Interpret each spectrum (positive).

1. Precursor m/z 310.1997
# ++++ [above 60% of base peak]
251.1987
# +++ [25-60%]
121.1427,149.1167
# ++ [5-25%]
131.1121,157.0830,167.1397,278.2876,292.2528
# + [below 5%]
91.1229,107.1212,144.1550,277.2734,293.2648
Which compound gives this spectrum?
Best ion formula, uncertain: C15H29NNaO4+. This ion alone may not settle the call. Confidence 0.80. It comes off at 10.4 min.
Assigned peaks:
149.1167 C7H17O3+
157.0830 C6H14NaO3+
167.1397 C9H20NaO+
251.1987 C14H28NaO2+ (CHNO2 lost)

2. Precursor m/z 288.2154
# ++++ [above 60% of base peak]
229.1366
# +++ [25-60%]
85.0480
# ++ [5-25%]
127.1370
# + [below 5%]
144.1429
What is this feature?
Best ion formula, uncertain: C15H30NO4+. A better scan would help confirm this. Much of the strong signal is not assigned to this ion. It comes off at 10.5 min.

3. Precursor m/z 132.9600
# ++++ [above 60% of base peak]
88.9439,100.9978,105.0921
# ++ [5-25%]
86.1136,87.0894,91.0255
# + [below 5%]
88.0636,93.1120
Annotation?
Reads as inorganic or metal-containing ion. A better scan would help confirm this. Confidence 0.78. It comes off at 10.8 min.

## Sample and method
Sample origin: Homo sapiens
Mass spectrometer: LTQ Orbitrap Velos (Thermo Scientific)
Preparation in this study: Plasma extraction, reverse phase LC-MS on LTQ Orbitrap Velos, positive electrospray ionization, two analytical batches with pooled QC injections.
Material: maternal plasma
Dataset: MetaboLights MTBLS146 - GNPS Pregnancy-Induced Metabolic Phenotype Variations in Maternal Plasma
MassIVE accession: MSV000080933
